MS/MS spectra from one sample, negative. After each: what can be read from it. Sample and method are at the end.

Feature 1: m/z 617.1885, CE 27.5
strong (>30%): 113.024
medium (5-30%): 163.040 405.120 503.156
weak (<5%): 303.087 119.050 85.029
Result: Ranked ion formulas (unconfirmed): C30H33O14-, score 0.87. Top candidate: [M-H]- of C30H34O14. Under C30H33O14-: fragments: 503.156 C25H27O11-, 405.120 C20H21O9-, 163.040 C9H7O3-, 113.024 C5H5O3-. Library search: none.

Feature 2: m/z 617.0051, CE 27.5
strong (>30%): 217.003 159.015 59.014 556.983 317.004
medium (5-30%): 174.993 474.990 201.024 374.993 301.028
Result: Losses from the precursor: C2H4O2 to 556.983. Small ions: 59.014 C2H3O2-. Formula: undetermined. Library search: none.

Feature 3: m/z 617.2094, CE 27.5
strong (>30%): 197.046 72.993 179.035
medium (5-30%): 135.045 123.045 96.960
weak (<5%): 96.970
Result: Ion formula probably C27H37O16-. Estimated probability 0.52.
Assigned peaks: 72.993 = C2HO3-; 123.045 = C7H7O2-; 135.045 = C8H7O2-; 179.035 = C9H7O4-; 197.046 = C9H9O5-

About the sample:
Study organism: Coptis chinensis
Acquired on: Q Exactive
Project: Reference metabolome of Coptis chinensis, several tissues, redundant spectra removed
